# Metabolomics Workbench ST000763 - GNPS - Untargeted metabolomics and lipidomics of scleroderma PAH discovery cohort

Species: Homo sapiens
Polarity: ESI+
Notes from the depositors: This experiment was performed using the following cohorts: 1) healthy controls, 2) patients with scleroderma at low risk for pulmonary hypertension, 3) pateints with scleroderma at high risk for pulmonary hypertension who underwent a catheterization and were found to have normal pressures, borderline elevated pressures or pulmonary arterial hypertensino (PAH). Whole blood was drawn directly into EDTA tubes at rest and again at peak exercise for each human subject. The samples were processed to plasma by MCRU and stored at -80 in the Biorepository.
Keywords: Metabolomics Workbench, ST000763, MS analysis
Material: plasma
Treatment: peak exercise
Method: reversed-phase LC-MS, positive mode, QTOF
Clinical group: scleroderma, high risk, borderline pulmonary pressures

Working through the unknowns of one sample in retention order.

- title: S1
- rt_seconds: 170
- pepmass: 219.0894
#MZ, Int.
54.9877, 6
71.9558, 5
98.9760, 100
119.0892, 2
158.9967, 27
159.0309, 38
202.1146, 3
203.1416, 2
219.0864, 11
Reads as metal adduct ion. Estimated probability 0.71.

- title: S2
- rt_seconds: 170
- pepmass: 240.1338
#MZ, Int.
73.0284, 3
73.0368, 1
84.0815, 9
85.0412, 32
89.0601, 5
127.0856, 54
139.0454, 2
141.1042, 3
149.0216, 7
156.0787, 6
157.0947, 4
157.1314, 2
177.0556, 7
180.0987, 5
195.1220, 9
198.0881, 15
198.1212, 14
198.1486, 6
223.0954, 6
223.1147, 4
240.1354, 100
Losses from the precursor: C3H6 to 198.0881. Small ions: 89.0601 C4H9O2+, 84.0815 C5H10N+, 73.0284 C3H5O2+. Possible markers: 84.0815 (lysine or pipecolate immonium). Formula: undetermined. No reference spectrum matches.

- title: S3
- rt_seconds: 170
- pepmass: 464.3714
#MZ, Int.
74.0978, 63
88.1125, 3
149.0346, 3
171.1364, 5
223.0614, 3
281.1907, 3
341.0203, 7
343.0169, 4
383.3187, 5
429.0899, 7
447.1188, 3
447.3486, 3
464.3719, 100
Ion formula probably C28H50NO4+. This scan alone may not settle the call.

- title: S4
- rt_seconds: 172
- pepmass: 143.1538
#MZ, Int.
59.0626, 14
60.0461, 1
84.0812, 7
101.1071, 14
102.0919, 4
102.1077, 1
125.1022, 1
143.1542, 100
C8H19N2+; most likely C8H18N2 as [M+H]+. No structure assigned. Class: Organonitrogen compounds. Estimated probability 0.87.
Candidates for C8H18N2 [M+H]+, with the chance of each: N,N'-di(propan-2-yl)ethene-1,2-diamine, CC(C)NC=CNC(C)C (6%); N,N'-di(propan-2-yl)ethanimidamide, CC(=NC(C)C)NC(C)C (6%); none of these (88%)
Fragment ions: m/z 143.1542 C8H19N2+ precursor; m/z 101.1071 C5H13N2+ (C3H6 lost); m/z 84.0812 C5H10N+ (C3H9N lost)

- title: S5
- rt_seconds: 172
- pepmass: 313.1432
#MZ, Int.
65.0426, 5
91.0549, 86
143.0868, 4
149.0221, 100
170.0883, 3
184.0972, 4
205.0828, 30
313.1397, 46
The ion is C19H21O4+. This scan alone may not settle the call.

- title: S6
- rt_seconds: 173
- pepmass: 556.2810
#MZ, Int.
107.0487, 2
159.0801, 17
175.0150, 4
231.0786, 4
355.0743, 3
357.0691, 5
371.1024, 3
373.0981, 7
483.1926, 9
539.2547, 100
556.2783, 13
Losses from the precursor: NH3 to 539.2547. Ranked ion formulas (unconfirmed): C31H43NO6P+ (score 0.13, explains 83%). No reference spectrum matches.

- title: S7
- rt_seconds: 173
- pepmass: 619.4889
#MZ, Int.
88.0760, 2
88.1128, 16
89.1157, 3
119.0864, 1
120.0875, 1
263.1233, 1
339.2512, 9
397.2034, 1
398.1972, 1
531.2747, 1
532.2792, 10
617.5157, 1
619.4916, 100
Small ions: 119.0864 C9H11+, 88.1128 C5H14N+, 88.0760 C4H10NO+. Formula: undetermined. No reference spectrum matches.

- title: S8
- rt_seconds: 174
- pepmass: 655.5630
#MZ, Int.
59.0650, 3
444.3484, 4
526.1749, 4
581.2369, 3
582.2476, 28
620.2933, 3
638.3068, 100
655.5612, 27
Ion formula probably C38H75N2O6+. This ion alone may not settle the call. Some main peaks are unassigned, so the spectrum may be mixed.

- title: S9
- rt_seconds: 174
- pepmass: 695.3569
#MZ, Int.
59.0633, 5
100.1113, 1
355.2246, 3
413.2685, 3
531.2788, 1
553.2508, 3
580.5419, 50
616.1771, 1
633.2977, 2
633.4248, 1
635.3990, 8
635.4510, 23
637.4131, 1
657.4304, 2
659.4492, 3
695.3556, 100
Ion formula probably C35H57N2O8P2+. This ion alone may not settle the call.

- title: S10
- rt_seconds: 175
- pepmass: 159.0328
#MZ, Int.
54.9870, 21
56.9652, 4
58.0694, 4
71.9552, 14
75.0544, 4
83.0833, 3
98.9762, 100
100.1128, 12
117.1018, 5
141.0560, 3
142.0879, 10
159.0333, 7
Reads as inorganic or metal-containing ion. Estimated probability 0.80.

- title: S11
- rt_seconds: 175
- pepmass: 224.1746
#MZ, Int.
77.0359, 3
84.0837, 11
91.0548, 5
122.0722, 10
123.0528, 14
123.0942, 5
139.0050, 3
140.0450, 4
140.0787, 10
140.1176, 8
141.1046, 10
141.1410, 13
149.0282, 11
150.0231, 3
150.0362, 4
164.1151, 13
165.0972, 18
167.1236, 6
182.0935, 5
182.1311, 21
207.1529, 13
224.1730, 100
Small ions: 140.1176 C7H14N3+, 91.0548 C7H7+. Possible markers: 91.0548 (benzyl or tropylium). Formula: undetermined. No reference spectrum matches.

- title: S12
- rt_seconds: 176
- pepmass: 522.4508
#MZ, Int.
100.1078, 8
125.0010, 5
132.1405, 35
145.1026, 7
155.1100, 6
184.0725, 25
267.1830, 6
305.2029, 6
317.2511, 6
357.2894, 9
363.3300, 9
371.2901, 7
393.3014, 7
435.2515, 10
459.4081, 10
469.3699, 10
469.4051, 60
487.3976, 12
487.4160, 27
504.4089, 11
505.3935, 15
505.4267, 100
Losses from the precursor: NH3 to 505.4267, H2O + NH3 to 487.4160. Formula: undetermined. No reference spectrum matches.

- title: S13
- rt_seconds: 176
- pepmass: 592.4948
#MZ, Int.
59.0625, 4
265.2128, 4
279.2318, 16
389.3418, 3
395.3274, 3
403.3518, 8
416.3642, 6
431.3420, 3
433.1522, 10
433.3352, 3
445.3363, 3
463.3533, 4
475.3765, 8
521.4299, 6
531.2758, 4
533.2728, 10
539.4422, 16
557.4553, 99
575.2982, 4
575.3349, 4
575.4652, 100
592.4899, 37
Ion formula probably C36H66NO5+. This scan alone may not settle the call. Estimated probability 0.78.
Fragment ions: m/z 592.4899 C36H66NO5+ precursor; m/z 575.4652 C36H63O5+ (NH3 lost); m/z 557.4553 C36H61O4+ (H2O + NH3 lost); m/z 475.3765 C30H51O4+ (C6H15NO lost); m/z 279.2318 C18H31O2+

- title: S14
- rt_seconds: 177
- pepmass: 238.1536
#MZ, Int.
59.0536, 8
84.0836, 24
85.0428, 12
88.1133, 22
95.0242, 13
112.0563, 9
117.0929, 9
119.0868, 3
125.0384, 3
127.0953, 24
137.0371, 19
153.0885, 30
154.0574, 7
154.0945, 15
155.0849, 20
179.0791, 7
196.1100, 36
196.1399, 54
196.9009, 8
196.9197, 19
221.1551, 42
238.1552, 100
Ion formula probably C12H20N3O2+. This scan alone may not settle the call.

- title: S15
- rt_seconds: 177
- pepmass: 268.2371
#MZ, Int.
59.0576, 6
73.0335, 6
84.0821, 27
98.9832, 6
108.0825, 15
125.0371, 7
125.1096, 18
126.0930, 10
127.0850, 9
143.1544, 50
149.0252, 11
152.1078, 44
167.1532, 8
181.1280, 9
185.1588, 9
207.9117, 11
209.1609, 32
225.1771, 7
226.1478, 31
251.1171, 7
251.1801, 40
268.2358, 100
Small ions: 143.1544 C8H19N2+. Formula: undetermined. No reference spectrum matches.
